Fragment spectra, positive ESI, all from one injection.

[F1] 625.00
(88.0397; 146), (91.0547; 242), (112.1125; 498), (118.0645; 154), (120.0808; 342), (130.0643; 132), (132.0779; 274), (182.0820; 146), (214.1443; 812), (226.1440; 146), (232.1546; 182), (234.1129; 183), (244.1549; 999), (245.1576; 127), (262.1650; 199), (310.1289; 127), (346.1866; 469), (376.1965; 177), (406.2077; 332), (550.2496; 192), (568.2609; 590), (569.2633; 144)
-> Reads as inorganic or metal-containing ion. A better scan would help confirm this. Confidence 0.78. Elutes at 2.3 min.

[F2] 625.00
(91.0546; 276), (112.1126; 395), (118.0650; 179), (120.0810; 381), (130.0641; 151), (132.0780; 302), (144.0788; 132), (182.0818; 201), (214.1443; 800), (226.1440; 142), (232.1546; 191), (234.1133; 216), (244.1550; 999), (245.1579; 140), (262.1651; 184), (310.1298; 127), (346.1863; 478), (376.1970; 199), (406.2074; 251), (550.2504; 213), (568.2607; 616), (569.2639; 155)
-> Reads as inorganic or metal-containing ion. A better scan would help confirm this. Confidence 0.78. Elutes at 2.3 min.

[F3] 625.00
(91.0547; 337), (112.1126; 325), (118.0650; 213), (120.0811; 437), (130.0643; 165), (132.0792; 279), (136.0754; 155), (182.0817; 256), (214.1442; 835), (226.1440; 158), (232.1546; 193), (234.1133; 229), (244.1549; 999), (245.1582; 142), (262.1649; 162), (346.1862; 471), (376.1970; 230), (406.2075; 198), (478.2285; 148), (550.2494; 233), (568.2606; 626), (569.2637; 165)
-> Reads as inorganic or metal-containing ion. A better scan would help confirm this. Confidence 0.78. Elutes at 2.3 min.

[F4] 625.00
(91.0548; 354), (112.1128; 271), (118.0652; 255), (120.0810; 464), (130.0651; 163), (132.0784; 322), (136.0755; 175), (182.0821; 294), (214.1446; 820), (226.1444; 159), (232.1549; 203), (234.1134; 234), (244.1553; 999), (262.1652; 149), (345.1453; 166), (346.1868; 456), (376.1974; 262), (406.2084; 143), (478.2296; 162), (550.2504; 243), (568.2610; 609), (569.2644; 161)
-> Reads as inorganic or metal-containing ion. A better scan would help confirm this. Confidence 0.78. Elutes at 2.3 min.

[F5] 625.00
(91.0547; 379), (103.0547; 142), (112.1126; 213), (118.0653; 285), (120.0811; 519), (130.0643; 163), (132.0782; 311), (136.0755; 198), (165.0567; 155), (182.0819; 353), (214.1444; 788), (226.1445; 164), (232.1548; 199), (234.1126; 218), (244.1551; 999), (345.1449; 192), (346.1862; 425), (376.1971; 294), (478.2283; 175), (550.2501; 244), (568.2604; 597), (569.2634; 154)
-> Reads as inorganic or metal-containing ion. A better scan would help confirm this. Confidence 0.78. Elutes at 2.3 min.

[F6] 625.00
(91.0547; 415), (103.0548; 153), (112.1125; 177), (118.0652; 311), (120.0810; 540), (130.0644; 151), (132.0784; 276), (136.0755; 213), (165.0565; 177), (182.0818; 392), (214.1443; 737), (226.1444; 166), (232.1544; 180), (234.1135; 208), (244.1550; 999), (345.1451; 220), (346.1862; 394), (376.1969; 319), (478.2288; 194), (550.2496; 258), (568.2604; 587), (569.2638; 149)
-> Reads as inorganic or metal-containing ion. A better scan would help confirm this. Confidence 0.78. Elutes at 2.3 min.

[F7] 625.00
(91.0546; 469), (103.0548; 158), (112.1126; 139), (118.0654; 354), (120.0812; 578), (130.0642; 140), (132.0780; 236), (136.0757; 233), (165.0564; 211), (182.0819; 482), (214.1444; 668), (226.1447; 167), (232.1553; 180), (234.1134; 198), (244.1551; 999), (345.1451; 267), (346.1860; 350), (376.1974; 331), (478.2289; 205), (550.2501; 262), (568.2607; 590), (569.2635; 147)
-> Reads as inorganic or metal-containing ion. A better scan would help confirm this. Confidence 0.78. Elutes at 2.3 min.

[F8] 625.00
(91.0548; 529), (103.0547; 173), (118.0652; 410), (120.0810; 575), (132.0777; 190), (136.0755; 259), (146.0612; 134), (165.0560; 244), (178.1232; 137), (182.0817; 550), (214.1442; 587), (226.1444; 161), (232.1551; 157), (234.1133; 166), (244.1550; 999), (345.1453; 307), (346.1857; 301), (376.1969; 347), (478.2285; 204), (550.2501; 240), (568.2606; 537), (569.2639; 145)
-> Reads as inorganic or metal-containing ion. A better scan would help confirm this. Confidence 0.78. Elutes at 2.3 min.

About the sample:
Source given for the study: cover crops
Method: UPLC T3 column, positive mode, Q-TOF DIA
Material: root exudate
Setting: hydroponic
Dataset: CoverCrop RootExudates LCMS/MS DIA
